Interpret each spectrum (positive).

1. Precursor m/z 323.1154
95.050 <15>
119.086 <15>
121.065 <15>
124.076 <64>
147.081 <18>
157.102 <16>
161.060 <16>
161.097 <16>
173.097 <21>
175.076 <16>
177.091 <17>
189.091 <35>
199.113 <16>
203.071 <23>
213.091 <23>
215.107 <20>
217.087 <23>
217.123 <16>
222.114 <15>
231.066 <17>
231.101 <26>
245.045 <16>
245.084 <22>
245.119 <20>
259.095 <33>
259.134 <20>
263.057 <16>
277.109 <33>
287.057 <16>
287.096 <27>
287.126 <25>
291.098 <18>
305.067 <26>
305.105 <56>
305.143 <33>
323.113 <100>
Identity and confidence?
Losses from the precursor: H2O to 305.105, 2 H2O to 287.096. Fragments with one fitting formula: 157.102 C12H13+, 124.076 C7H10NO+, 121.065 C8H9O+, 119.086 C9H11+, 95.050 C6H7O+. Candidate ion formulas, none certain: C16H20ClN2O3+ 0.30. Eluted at 3.1 min.

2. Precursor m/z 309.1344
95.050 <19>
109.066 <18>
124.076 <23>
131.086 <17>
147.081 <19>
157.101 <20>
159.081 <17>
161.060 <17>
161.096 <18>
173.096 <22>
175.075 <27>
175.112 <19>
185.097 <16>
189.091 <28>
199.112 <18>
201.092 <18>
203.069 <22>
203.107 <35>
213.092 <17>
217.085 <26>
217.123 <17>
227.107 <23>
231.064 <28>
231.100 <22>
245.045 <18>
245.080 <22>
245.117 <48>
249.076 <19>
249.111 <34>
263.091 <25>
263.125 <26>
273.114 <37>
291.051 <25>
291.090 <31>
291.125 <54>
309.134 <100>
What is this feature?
The ion is C16H21O6+. A better scan would help confirm this. Eluted at 3.1 min.
Fragment ions: 95.050 C6H7O+ | 109.066 C7H9O+ | 131.086 C10H11+ | 147.081 C10H11O+ | 157.101 C12H13+ | 159.081 C11H11O+ | 161.060 C10H9O2+ | 161.096 C11H13O+ | 173.096 C12H13O+ | 175.112 C12H15O+ | 185.097 C13H13O+ | 189.091 C12H13O2+ | 199.112 C14H15O+ | 201.092 C13H13O2+ | 203.107 C13H15O2+ | 213.092 C14H13O2+ | 217.123 C14H17O2+ | 227.107 C15H15O2+ | 245.117 C15H17O3+ | 249.076 C13H13O5+ | 273.114 C16H17O4+ | 309.134 C16H21O6+ precursor

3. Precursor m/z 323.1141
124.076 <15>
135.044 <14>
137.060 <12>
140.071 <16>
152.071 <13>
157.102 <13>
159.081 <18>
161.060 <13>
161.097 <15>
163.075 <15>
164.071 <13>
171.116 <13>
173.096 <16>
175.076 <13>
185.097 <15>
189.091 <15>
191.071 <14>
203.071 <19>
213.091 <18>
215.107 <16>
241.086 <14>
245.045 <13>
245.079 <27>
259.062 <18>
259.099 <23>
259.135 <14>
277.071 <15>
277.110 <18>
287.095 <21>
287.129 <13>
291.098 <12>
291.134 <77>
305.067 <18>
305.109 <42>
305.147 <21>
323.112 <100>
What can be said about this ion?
Ion formula probably C16H19O7+. A better scan would help confirm this. Eluted at 2.9 min.

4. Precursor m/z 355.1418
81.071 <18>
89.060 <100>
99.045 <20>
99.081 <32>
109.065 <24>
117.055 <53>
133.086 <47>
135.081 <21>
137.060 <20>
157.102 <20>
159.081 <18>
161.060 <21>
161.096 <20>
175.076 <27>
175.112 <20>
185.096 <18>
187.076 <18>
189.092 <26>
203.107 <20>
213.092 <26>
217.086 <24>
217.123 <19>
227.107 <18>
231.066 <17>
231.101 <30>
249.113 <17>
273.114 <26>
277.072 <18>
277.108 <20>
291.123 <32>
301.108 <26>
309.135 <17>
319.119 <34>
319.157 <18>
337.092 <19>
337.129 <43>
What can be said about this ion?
Fragments with one fitting formula: 157.102 C12H13+, 135.081 C9H11O+, 117.055 C5H9O3+, 109.065 C7H9O+, 99.081 C6H11O+, 99.045 C5H7O2+, 89.060 C4H9O2+, 81.071 C6H9+. Eluted at 3.1 min.

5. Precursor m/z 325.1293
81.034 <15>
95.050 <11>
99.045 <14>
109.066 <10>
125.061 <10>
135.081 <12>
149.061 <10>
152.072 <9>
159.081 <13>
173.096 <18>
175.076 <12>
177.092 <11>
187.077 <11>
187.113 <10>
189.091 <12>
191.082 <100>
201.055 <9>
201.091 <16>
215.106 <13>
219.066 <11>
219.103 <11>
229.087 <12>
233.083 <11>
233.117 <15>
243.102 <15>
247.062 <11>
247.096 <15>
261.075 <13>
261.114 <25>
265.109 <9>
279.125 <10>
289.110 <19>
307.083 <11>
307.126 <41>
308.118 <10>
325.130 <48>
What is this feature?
The ion is C16H21O7+. Possibly formed in the source. Eluted at 3.0 min.
Fragment ions: 81.034 C5H5O+ | 95.050 C6H7O+ | 99.045 C5H7O2+ | 109.066 C7H9O+ | 125.061 C7H9O2+ | 135.081 C9H11O+ | 149.061 C9H9O2+ | 159.081 C11H11O+ | 173.096 C12H13O+ | 175.076 C11H11O2+ | 177.092 C11H13O2+ | 187.077 C12H11O2+ | 187.113 C13H15O+ | 189.091 C12H13O2+ | 201.091 C13H13O2+ | 219.066 C12H11O4+ | 219.103 C13H15O3+ | 229.087 C14H13O3+ | 243.102 C15H15O3+ | 247.062 C13H11O5+ | 261.114 C15H17O4+ | 265.109 C14H17O5+ | 279.125 C15H19O5+ | 325.130 C16H21O7+ precursor

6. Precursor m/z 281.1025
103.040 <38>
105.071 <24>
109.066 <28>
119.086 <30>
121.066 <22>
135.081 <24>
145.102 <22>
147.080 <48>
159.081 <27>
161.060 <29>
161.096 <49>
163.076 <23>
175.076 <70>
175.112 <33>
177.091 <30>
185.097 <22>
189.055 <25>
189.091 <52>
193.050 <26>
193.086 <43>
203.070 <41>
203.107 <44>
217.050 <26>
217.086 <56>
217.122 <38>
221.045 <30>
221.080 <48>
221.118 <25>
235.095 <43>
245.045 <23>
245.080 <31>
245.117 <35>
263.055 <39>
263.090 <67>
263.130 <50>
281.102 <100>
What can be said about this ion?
Likely formula C14H16O6 ([M+H]+, ion C14H17O6+). Eluted at 3.0 min.
Fragment ions: 103.040 C4H7O3+ | 105.071 C8H9+ | 109.066 C7H9O+ | 119.086 C9H11+ | 121.066 C8H9O+ | 135.081 C9H11O+ | 145.102 C11H13+ | 147.080 C10H11O+ | 159.081 C11H11O+ | 161.060 C10H9O2+ | 161.096 C11H13O+ | 163.076 C10H11O2+ | 175.076 C11H11O2+ | 175.112 C12H15O+ | 177.091 C11H13O2+ | 185.097 C13H13O+ | 189.055 C11H9O3+ | 189.091 C12H13O2+ | 193.050 C10H9O4+ | 193.086 C11H13O3+ | 203.107 C13H15O2+ | 217.050 C12H9O4+ | 217.086 C13H13O3+ | 221.045 C11H9O5+ | 281.102 C14H17O6+ precursor

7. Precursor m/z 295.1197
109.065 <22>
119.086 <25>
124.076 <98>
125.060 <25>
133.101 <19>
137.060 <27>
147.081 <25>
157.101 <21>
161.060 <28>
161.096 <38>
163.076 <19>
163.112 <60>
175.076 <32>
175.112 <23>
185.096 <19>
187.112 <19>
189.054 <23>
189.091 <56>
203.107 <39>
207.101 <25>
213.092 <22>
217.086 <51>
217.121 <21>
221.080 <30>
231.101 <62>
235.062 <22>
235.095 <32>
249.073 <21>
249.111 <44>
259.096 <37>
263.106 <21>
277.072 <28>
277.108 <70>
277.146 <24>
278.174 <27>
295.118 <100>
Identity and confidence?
Fragments with one fitting formula: 157.101 C12H13+, 133.101 C10H13+, 125.060 C7H9O2+, 124.076 C7H10NO+, 119.086 C9H11+, 109.065 C7H9O+. Candidate ion formulas, none certain: C16H15N4O2+ 0.40. Eluted at 3.1 min.

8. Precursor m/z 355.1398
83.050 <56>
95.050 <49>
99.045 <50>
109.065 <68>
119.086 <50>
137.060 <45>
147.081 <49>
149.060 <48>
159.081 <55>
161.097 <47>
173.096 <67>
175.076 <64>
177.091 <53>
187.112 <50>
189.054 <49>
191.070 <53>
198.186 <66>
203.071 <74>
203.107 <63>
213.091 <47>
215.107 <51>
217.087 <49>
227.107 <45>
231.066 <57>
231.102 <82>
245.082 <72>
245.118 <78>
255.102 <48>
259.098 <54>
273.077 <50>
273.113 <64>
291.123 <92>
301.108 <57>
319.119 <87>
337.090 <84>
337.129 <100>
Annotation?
Ion formula probably C17H23O8+. Eluted at 3.0 min.
Fragment ions: 83.050 C5H7O+ | 95.050 C6H7O+ | 99.045 C5H7O2+ | 109.065 C7H9O+ | 119.086 C9H11+ | 137.060 C8H9O2+ | 147.081 C10H11O+ | 149.060 C9H9O2+ | 159.081 C11H11O+ | 161.097 C11H13O+ | 173.096 C12H13O+ | 175.076 C11H11O2+ | 177.091 C11H13O2+ | 187.112 C13H15O+ | 189.054 C11H9O3+ | 191.070 C11H11O3+ | 203.071 C12H11O3+ | 203.107 C13H15O2+ | 213.091 C14H13O2+ | 215.107 C14H15O2+ | 217.087 C13H13O3+ | 227.107 C15H15O2+ | 231.102 C14H15O3+ | 245.082 C14H13O4+ | 245.118 C15H17O3+ | 255.102 C16H15O3+ | 259.098 C15H15O4+ | 273.077 C15H13O5+ | 273.113 C16H17O4+ | 291.123 C16H19O5+ | 301.108 C17H17O5+ | 319.119 C17H19O6+ | 337.129 C17H21O7+

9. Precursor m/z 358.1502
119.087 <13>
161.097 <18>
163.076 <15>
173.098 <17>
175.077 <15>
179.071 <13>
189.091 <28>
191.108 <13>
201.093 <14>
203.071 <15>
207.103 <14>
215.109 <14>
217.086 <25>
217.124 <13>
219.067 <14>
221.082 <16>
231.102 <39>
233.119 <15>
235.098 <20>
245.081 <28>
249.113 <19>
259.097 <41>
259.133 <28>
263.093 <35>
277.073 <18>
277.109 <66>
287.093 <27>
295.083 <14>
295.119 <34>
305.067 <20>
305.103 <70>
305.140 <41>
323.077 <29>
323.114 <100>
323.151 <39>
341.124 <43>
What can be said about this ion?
Reads as metal adduct ion. Eluted at 3.0 min.

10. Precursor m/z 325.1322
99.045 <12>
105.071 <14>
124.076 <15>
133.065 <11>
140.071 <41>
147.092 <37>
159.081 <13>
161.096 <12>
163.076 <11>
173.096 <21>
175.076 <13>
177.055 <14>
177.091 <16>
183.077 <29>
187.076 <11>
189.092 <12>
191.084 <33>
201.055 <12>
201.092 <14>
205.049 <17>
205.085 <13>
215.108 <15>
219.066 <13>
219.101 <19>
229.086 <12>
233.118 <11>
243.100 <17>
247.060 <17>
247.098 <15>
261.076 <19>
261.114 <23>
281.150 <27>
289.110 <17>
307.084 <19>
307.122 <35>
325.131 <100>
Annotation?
Likely calcium adduct ion: CaC13H23N3O4+. Eluted at 2.9 min.

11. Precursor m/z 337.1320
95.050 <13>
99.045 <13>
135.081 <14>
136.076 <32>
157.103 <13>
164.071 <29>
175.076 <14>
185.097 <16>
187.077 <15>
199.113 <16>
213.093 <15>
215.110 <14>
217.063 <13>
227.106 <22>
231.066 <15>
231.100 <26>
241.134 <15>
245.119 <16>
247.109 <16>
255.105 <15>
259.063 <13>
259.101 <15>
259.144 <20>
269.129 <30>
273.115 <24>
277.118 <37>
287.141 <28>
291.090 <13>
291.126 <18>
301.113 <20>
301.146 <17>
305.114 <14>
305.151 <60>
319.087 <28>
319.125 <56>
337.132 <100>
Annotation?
Losses from the precursor: CH2O2 to 291.126, C2H6O to 291.090. Fragments with one fitting formula: 135.081 C9H11O+, 99.045 C5H7O2+, 95.050 C6H7O+. Eluted at 3.1 min.

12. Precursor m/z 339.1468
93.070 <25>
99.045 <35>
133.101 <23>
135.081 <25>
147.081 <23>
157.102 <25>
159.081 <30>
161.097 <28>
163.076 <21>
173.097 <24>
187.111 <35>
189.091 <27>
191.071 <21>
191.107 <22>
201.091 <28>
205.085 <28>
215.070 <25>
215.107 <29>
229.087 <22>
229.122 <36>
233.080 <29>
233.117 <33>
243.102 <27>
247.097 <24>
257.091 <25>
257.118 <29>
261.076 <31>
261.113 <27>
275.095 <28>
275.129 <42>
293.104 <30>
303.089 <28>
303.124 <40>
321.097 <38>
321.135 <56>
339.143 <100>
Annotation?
Likely calcium adduct ion: CaC17H26NO2Na+. Eluted at 3.2 min.

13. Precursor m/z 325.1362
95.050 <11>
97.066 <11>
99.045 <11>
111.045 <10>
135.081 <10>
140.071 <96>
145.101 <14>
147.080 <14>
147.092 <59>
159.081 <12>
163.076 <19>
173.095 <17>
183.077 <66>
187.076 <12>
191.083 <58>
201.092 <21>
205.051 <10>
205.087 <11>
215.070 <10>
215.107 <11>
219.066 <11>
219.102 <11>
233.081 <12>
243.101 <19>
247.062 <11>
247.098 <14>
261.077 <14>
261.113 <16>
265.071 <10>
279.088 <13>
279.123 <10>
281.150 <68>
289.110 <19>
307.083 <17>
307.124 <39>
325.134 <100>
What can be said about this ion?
Fragments with one fitting formula: 147.092 C9H11N2+, 145.101 C11H13+, 111.045 C6H7O2+, 99.045 C5H7O2+, 97.066 C6H9O+, 95.050 C6H7O+. Eluted at 2.9 min.

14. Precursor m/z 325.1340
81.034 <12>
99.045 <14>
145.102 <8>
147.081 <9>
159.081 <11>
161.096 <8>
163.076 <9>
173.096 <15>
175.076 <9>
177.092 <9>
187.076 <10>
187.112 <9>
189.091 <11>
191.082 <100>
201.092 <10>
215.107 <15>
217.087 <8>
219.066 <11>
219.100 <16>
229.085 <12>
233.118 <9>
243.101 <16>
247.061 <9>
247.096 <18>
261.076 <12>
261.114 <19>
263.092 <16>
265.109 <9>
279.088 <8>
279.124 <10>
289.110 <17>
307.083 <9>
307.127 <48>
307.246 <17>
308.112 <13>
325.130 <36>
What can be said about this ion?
Likely calcium adduct ion: CaC10H27N3O4S+. Eluted at 3.0 min.

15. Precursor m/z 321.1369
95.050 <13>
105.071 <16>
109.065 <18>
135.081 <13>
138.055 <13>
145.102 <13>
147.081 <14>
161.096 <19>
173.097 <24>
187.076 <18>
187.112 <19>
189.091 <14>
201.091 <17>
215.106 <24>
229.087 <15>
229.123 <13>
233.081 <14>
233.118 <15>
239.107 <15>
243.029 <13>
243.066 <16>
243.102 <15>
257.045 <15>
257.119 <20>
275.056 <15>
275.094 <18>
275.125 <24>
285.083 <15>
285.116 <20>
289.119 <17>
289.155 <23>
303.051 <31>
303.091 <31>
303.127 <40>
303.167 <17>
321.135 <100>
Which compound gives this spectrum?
Tentatively enoxacin, CCn1cc(C(=O)O)c(=O)c2cc(F)c(N3CCNCC3)nc21 (C15H17FN4O3, [M+H]+). A better scan would help confirm this. Eluted at 3.1 min.
Possible structures for C15H17FN4O3 [M+H]+ (probability): enoxacin, CCn1cc(C(=O)O)c(=O)c2cc(F)c(N3CCNCC3)nc21: 0.52 | not listed: 0.48
Fragment ions: 138.055 C7H8NO2+ | 145.102 C11H13+ | 147.081 C10H11O+ | 161.096 C11H13O+ | 173.097 C12H13O+ | 187.076 C12H11O2+ | 187.112 C13H15O+ | 189.091 C12H13O2+ | 201.091 C13H13O2+ | 215.106 C12H13N3O+• | 257.119 C11H16FN3O3+• | 285.116 C15H14FN4O+ | 303.127 C15H16FN4O2+ | 321.135 C15H18FN4O3+ precursor

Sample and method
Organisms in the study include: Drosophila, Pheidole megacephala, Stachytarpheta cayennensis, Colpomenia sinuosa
Mass spectrometer: Q Exactive
Preparation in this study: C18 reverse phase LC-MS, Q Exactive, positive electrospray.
Material: seawater dissolved organic matter
Extract: methanol (100%)
Method: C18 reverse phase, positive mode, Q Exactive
Latitude and longitude as deposited: 21.62 N, 158.01 W
Dataset: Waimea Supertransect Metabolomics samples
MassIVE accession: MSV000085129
